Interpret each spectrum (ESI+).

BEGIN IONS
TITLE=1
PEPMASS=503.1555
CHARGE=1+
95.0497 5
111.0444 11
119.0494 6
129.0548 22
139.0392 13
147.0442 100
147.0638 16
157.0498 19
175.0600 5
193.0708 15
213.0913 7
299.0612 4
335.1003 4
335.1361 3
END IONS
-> C25H27O11+; most likely C25H26O11 as [M+H]+. No structure assigned. Retention time: 4.0 min.
Peak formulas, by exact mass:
  213.0913 C14H13O2+
  193.0708 C7H13O6+
  175.0600 C7H11O5+
  157.0498 C7H9O4+
  147.0442 C9H7O2+
  139.0392 C7H7O3+
  129.0548 C6H9O3+
  119.0494 C8H7O+
  111.0444 C6H7O2+
  95.0497 C6H7O+

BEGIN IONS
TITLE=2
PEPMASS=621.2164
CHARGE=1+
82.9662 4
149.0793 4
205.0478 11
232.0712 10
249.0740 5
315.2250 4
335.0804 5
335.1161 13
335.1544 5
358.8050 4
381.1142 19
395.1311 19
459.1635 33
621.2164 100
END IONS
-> Ion formula C28H38NaO14+; adduct and structure open. A better scan would help confirm this. Retention time: 4.0 min.
Peak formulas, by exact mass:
  621.2164 C28H38NaO14+ (precursor)
  459.1635 C22H28NaO9+
  395.1311 C17H24NaO9+
  249.0740 C11H14NaO5+
  232.0712 C11H13NaO4+•
  205.0478 C9H10NaO4+

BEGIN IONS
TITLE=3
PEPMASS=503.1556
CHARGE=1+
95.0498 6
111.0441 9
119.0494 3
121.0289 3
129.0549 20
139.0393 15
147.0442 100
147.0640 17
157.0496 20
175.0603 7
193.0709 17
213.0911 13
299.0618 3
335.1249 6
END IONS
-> C25H27O11+; most likely C25H26O11 as [M+H]+. No structure assigned. Retention time: 4.0 min.
Peak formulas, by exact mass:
  213.0911 C14H13O2+
  193.0709 C7H13O6+
  175.0603 C7H11O5+
  157.0496 C7H9O4+
  147.0442 C9H7O2+
  139.0393 C7H7O3+
  129.0549 C6H9O3+
  111.0441 C6H7O2+
  95.0498 C6H7O+

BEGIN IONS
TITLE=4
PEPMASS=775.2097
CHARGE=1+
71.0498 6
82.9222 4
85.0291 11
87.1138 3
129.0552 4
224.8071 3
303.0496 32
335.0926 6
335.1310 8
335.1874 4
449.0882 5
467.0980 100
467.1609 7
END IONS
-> C36H39O19+; most likely C36H38O19 as [M+H]+. No structure assigned. Retention time: 4.0 min.
Peak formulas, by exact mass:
  467.0980 C24H19O10+
  449.0882 C24H17O9+
  335.0926 C20H15O5+
  303.0496 C15H11O7+
  85.0291 C4H5O2+
  71.0498 C4H7O+

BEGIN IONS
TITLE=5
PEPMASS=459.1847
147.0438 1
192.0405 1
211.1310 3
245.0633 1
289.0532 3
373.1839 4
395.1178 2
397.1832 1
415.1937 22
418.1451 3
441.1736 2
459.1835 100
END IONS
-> C19H32NaO11+; most likely C19H32O11 as [M+Na]+. No structure assigned. Retention time: 4.1 min.
Peak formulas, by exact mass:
  459.1835 C19H32NaO11+ (precursor)
  441.1736 C19H30NaO10+ (loss of H2O)
  415.1937 C18H32NaO9+ (loss of CO2)
  397.1832 C18H30NaO8+ (loss of CH2O3)
  373.1839 C16H30NaO8+ (loss of C3H2O3)
  289.0532 C9H14NaO9+
  245.0633 C8H14NaO7+
  211.1310 C10H20NaO3+

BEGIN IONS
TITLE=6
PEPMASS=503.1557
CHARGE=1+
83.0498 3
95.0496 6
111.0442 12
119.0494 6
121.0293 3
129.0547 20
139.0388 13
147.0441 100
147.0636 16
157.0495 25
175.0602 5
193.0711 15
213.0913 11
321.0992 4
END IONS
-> C25H27O11+; most likely C25H26O11 as [M+H]+. No structure assigned. Retention time: 4.1 min.
Peak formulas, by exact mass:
  213.0913 C14H13O2+
  193.0711 C7H13O6+
  175.0602 C7H11O5+
  157.0495 C7H9O4+
  147.0441 C9H7O2+
  139.0388 C7H7O3+
  129.0547 C6H9O3+
  119.0494 C8H7O+
  111.0442 C6H7O2+
  95.0496 C6H7O+

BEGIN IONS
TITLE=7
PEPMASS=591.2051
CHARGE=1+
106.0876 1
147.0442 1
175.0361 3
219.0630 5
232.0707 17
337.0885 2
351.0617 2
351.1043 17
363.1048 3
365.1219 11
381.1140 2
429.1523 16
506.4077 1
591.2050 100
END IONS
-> Tentatively Citrusin B, COc1cc(C(O)C(CO)Oc2c(OC)cc(C=CCO)cc2OC)ccc1OC1OC(CO)C(O)C(O)C1O or a related isomer (C27H36O13, [M+Na]+). Class: Lignan glycosides. Retention time: 4.1 min.
Peak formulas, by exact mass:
  591.2050 C27H36NaO13+ (precursor)
  429.1523 C21H26NaO8+
  363.1048 C16H20NaO8+
  351.1043 C15H20NaO8+
  337.0885 C14H18NaO8+
  232.0707 C11H13NaO4+•
  219.0630 C10H12NaO4+
  175.0361 C8H8NaO3+
  147.0442 C9H7O2+
Possible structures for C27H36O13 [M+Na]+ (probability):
  60% Citrusin B, COc1cc(C(O)C(CO)Oc2c(OC)cc(C=CCO)cc2OC)ccc1OC1OC(CO)C(O)C(O)C1O
  40% not listed

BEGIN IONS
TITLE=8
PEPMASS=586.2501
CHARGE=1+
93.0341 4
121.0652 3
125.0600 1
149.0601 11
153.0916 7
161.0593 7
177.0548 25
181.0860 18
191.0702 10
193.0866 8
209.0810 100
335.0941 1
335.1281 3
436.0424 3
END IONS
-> Tentatively Citrusin B, COc1cc(C(O)C(CO)Oc2c(OC)cc(C=CCO)cc2OC)ccc1OC1OC(CO)C(O)C(O)C1O or a related isomer (C27H36O13, [M+NH4]+). Retention time: 4.1 min.
Peak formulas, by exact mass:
  209.0810 C11H13O4+
  193.0866 C11H13O3+
  191.0702 C11H11O3+
  181.0860 C10H13O3+
  177.0548 C10H9O3+
  161.0593 C10H9O2+
  153.0916 C9H13O2+
  149.0601 C9H9O2+
Possible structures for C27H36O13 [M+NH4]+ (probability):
  30% Citrusin B, COc1cc(C(O)C(CO)Oc2c(OC)cc(C=CCO)cc2OC)ccc1OC1OC(CO)C(O)C(O)C1O
  11% Guaiacylglycerol beta-sinapyl ether 7-O-glucoside, COc1cc(C(OC2OC(CO)C(O)C(O)C2O)C(CO)Oc2c(OC)cc(C=CCO)cc2OC)ccc1O
  3% COc1cc(C(O)C(CO)Oc2c(OC)cc(C=CCOC3OC(CO)C(O)C(O)C3O)cc2OC)ccc1O
  56% not listed

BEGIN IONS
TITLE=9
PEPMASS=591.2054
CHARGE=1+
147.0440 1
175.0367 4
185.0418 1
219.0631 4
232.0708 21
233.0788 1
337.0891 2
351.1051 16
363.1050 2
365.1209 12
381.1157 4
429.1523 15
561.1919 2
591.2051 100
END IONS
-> Tentatively Citrusin B, COc1cc(C(O)C(CO)Oc2c(OC)cc(C=CCO)cc2OC)ccc1OC1OC(CO)C(O)C(O)C1O or a related isomer (C27H36O13, [M+Na]+). Retention time: 4.1 min.
Peak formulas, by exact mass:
  591.2051 C27H36NaO13+ (precursor)
  429.1523 C21H26NaO8+
  381.1157 C16H22NaO9+
  365.1209 C16H22NaO8+
  363.1050 C16H20NaO8+
  351.1051 C15H20NaO8+
  337.0891 C14H18NaO8+
  233.0788 C11H14NaO4+
  232.0708 C11H13NaO4+•
  219.0631 C10H12NaO4+
  185.0418 C6H10NaO5+
  175.0367 C8H8NaO3+
  147.0440 C9H7O2+
Possible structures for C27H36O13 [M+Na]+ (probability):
  61% Citrusin B, COc1cc(C(O)C(CO)Oc2c(OC)cc(C=CCO)cc2OC)ccc1OC1OC(CO)C(O)C(O)C1O
  39% not listed

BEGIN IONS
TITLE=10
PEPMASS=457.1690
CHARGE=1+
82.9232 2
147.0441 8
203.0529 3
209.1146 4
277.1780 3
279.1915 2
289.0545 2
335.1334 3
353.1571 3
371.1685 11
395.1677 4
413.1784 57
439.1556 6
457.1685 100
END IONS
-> C19H30NaO11+; most likely C19H30O11 as [M+Na]+. No structure assigned. Retention time: 4.1 min.
Peak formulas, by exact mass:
  457.1685 C19H30NaO11+ (precursor)
  413.1784 C18H30NaO9+ (loss of CO2)
  395.1677 C18H28NaO8+ (loss of CH2O3)
  371.1685 C16H28NaO8+ (loss of C3H2O3)
  353.1571 C16H26NaO7+
  277.1780 C15H26NaO3+
  209.1146 C10H18NaO3+
  203.0529 C6H12NaO6+
  147.0441 C9H7O2+

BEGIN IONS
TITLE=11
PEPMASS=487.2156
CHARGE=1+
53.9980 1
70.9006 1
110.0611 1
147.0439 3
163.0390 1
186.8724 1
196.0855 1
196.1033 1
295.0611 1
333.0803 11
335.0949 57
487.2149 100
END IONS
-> Tentatively C=CC(C)(CCC=C(C)CO)OC1OC(COC2OCC(O)C(O)C2O)C(O)C(O)C1O or a related isomer (C21H36O11, [M+Na]+). Class: Fatty Acyls. Retention time: 4.2 min.
Peak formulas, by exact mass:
  487.2149 C21H36NaO11+ (precursor)
  335.0949 C11H20NaO10+
  333.0803 C11H18NaO10+
  147.0439 C9H7O2+
Possible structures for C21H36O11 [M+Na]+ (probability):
  17% C=CC(C)(CCC=C(C)CO)OC1OC(COC2OCC(O)C(O)C2O)C(O)C(O)C1O
  83% not listed

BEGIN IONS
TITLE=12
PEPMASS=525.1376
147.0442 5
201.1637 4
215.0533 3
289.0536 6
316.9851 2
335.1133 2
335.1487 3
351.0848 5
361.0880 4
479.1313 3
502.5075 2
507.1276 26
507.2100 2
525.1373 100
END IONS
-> C25H26NaO11+; most likely C25H26O11 as [M+Na]+. No structure assigned. Class: Organooxygen compounds. A better scan would help confirm this. Retention time: 4.2 min.
Peak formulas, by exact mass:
  525.1373 C25H26NaO11+ (precursor)
  507.1276 C25H24NaO10+ (loss of H2O)
  479.1313 C24H24NaO9+ (loss of CH2O2)
  351.0848 C18H16NaO6+
  335.1133 C17H19O7+
  289.0536 C9H14NaO9+
  215.0533 C7H12NaO6+
  201.1637 C15H21+
  147.0442 C9H7O2+

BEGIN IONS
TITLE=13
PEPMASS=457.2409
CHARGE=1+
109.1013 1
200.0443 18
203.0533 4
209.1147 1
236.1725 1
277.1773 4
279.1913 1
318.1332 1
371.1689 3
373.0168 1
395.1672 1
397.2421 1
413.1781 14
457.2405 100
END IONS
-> C21H38NaO9+; most likely C21H38O9 as [M+Na]+. No structure assigned. Retention time: 4.2 min.
Peak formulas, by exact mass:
  457.2405 C21H38NaO9+ (precursor)
  413.1781 C18H30NaO9+ (loss of C3H8)
  277.1773 C15H26NaO3+
  209.1147 C10H18NaO3+
  203.0533 C6H12NaO6+

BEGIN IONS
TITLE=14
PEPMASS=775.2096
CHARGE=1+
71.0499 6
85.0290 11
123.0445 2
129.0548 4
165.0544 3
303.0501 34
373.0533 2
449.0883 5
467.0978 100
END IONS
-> C36H39O19+; most likely C36H38O19 as [M+H]+. No structure assigned. Retention time: 4.2 min.
Peak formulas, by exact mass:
  467.0978 C24H19O10+
  449.0883 C24H17O9+
  303.0501 C15H11O7+
  129.0548 C6H9O3+
  85.0290 C4H5O2+
  71.0499 C4H7O+

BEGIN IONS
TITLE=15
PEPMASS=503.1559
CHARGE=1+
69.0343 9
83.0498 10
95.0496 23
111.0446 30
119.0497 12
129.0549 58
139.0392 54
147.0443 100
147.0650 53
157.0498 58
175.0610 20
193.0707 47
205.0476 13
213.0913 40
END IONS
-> C25H27O11+; most likely C25H26O11 as [M+H]+. No structure assigned. Retention time: 4.2 min.
Peak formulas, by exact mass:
  213.0913 C14H13O2+
  193.0707 C7H13O6+
  175.0610 C7H11O5+
  157.0498 C7H9O4+
  147.0650 C6H11O4+
  147.0443 C9H7O2+
  139.0392 C7H7O3+
  129.0549 C6H9O3+
  119.0497 C8H7O+
  111.0446 C6H7O2+
  95.0496 C6H7O+
  83.0498 C5H7O+
  69.0343 C4H5O+

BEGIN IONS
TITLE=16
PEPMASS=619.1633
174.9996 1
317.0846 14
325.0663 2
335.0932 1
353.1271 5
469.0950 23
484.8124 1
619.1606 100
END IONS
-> C27H32NaO15+; most likely C27H32O15 as [M+Na]+. No structure assigned. Retention time: 4.3 min.
Peak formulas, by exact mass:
  619.1606 C27H32NaO15+ (precursor)
  469.0950 C18H22NaO13+
  335.0932 C20H15O5+
  317.0846 C11H18NaO9+
  174.9996 C7H4NaO4+
Possible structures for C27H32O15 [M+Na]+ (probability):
  11% Viscumneoside III, COc1cc(C2CC(=O)c3c(O)cc(OC4OC(CO)C(O)C(O)C4OC4OCC(O)(CO)C4O)cc3O2)ccc1O
  89% not listed

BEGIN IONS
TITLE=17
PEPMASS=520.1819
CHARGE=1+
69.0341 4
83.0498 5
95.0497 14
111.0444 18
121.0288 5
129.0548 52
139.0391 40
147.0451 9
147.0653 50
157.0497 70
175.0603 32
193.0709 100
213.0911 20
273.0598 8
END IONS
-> Tentative composition C25H30NO11+. Retention time: 4.3 min.
Peak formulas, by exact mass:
  273.0598 C11H13O8+
  213.0911 C14H13O2+
  193.0709 C7H13O6+
  175.0603 C7H11O5+
  157.0497 C7H9O4+
  147.0653 C6H11O4+
  147.0451 C9H7O2+
  139.0391 C7H7O3+
  129.0548 C6H9O3+
  121.0288 C7H5O2+
  111.0444 C6H7O2+
  95.0497 C6H7O+
  83.0498 C5H7O+
  69.0341 C4H5O+

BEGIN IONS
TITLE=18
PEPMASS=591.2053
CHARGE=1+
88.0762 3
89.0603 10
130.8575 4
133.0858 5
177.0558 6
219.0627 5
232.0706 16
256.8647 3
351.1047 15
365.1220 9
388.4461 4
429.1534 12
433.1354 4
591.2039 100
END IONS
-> Tentative composition C27H36NaO13+. Retention time: 4.3 min.
Peak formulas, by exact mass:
  591.2039 C27H36NaO13+ (precursor)
  433.1354 C18H25O12+
  429.1534 C21H26NaO8+
  351.1047 C15H20NaO8+
  232.0706 C11H13NaO4+•
  219.0627 C10H12NaO4+
  177.0558 C10H9O3+
  133.0858 C6H13O3+
  89.0603 C4H9O2+
Possible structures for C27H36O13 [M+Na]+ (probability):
  24% Citrusin B, COc1cc(C(O)C(CO)Oc2c(OC)cc(C=CCO)cc2OC)ccc1OC1OC(CO)C(O)C(O)C1O
  76% not listed

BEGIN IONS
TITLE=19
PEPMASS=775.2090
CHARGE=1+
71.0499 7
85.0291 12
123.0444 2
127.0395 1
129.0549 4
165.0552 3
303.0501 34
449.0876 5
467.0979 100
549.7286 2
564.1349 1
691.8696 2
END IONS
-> C36H39O19+; most likely C36H38O19 as [M+H]+. No structure assigned. Retention time: 4.3 min.
Peak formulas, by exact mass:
  467.0979 C24H19O10+
  449.0876 C24H17O9+
  303.0501 C15H11O7+
  85.0291 C4H5O2+
  71.0499 C4H7O+

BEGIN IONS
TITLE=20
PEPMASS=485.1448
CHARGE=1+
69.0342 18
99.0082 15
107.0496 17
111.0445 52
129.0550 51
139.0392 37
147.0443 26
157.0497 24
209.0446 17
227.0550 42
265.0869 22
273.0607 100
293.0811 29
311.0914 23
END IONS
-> Tentative composition C25H25O10+. Retention time: 4.3 min.
Peak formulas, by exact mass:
  311.0914 C18H15O5+
  293.0811 C18H13O4+
  273.0607 C11H13O8+
  265.0869 C17H13O3+
  227.0550 C10H11O6+
  209.0446 C10H9O5+
  157.0497 C7H9O4+
  147.0443 C9H7O2+
  139.0392 C7H7O3+
  129.0550 C6H9O3+
  111.0445 C6H7O2+
  107.0496 C7H7O+
  99.0082 C4H3O3+
  69.0342 C4H5O+

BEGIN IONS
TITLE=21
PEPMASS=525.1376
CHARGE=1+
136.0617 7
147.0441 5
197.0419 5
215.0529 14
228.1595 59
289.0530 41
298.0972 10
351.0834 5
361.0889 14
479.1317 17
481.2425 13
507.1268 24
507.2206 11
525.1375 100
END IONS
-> C25H26NaO11+; most likely C25H26O11 as [M+Na]+. No structure assigned. Retention time: 4.3 min.
Peak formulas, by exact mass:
  525.1375 C25H26NaO11+ (precursor)
  507.1268 C25H24NaO10+ (loss of H2O)
  479.1317 C24H24NaO9+ (loss of CH2O2)
  361.0889 C16H18NaO8+
  351.0834 C18H16NaO6+
  298.0972 C19H15NaO2+•
  289.0530 C9H14NaO9+
  215.0529 C7H12NaO6+
  197.0419 C7H10NaO5+
  147.0441 C9H7O2+

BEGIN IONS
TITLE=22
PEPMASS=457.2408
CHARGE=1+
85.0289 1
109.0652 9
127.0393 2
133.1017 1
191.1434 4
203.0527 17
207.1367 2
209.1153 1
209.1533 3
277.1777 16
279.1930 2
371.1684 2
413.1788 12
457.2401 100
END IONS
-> Tentative composition C21H38NaO9+. A better scan would help confirm this. Retention time: 4.4 min.
Peak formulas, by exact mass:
  457.2401 C21H38NaO9+ (precursor)
  413.1788 C18H30NaO9+ (loss of C3H8)
  371.1684 C16H28NaO8+ (loss of C5H10O)
  279.1930 C15H28NaO3+
  277.1777 C15H26NaO3+
  209.1533 C13H21O2+
  209.1153 C10H18NaO3+
  207.1367 C11H20NaO2+
  203.0527 C6H12NaO6+
  191.1434 C13H19O+
  133.1017 C10H13+
  127.0393 C6H7O3+
  109.0652 C7H9O+
  85.0289 C4H5O2+

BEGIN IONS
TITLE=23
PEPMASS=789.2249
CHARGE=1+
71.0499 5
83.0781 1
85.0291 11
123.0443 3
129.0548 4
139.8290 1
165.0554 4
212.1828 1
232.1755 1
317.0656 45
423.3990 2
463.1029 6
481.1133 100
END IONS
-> C37H41O19+; most likely C37H40O19 as [M+H]+. No structure assigned. Retention time: 4.4 min.
Peak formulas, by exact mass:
  481.1133 C25H21O10+
  463.1029 C25H19O9+
  317.0656 C16H13O7+
  85.0291 C4H5O2+
  71.0499 C4H7O+

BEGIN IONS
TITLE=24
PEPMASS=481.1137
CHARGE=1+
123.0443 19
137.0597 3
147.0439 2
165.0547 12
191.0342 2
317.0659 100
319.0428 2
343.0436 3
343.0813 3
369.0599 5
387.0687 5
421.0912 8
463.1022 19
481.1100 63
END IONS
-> Low-mass fragments fit 123.0443 C7H7O2+. No formula scored well. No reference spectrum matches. Retention time: 4.5 min.

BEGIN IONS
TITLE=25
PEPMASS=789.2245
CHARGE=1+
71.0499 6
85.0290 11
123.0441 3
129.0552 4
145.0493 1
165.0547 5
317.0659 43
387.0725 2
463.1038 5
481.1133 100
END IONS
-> C37H41O19+; most likely C37H40O19 as [M+H]+. No structure assigned. Retention time: 4.5 min.
Peak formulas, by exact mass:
  481.1133 C25H21O10+
  463.1038 C25H19O9+
  317.0659 C16H13O7+
  165.0547 C9H9O3+
  85.0290 C4H5O2+
  71.0499 C4H7O+

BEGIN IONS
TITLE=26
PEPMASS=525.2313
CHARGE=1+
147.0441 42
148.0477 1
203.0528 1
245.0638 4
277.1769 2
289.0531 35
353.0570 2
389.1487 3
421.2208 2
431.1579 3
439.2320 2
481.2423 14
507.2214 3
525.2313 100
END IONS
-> Tentative composition C24H38NaO11+. Retention time: 4.5 min.
Peak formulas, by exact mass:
  525.2313 C24H38NaO11+ (precursor)
  507.2214 C24H36NaO10+ (loss of H2O)
  481.2423 C23H38NaO9+ (loss of CO2)
  431.1579 C19H27O11+ (loss of C5H11Na)
  289.0531 C9H14NaO9+
  277.1769 C15H26NaO3+
  245.0638 C8H14NaO7+
  147.0441 C9H7O2+

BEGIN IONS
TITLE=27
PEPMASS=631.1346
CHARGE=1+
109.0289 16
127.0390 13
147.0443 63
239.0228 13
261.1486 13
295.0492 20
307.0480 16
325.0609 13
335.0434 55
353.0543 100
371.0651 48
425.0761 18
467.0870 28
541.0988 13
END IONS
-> Low-mass fragments fit 109.0289 C6H5O2+. No formula scored well. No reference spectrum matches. Retention time: 4.5 min.

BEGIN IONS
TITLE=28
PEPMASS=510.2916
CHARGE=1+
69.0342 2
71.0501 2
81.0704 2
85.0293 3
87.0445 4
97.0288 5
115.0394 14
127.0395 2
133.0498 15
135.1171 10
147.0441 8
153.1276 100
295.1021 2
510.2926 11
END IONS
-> Tentative composition C23H44NO11+. Retention time: 4.5 min.
Peak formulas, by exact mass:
  510.2926 C23H44NO11+ (precursor)
  153.1276 C10H17O+
  147.0441 C9H7O2+
  135.1171 C10H15+
  133.0498 C5H9O4+
  115.0394 C5H7O3+
  97.0288 C5H5O2+

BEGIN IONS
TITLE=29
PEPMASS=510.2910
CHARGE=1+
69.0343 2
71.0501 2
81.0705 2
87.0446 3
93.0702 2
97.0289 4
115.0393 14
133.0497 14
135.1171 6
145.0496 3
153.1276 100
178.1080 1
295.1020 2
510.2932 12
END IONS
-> Tentative composition C23H44NO11+. Retention time: 4.6 min.
Peak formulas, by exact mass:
  510.2932 C23H44NO11+ (precursor)
  153.1276 C10H17O+
  135.1171 C10H15+
  133.0497 C5H9O4+
  115.0393 C5H7O3+

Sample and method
Organism or sample type: Coreopsis lanceolata
Instrument: Orbitrap Fusion
Setting: botanical garden, adult live plants
Material: leaf
Project: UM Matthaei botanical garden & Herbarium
Keywords: Plant peptides
MassIVE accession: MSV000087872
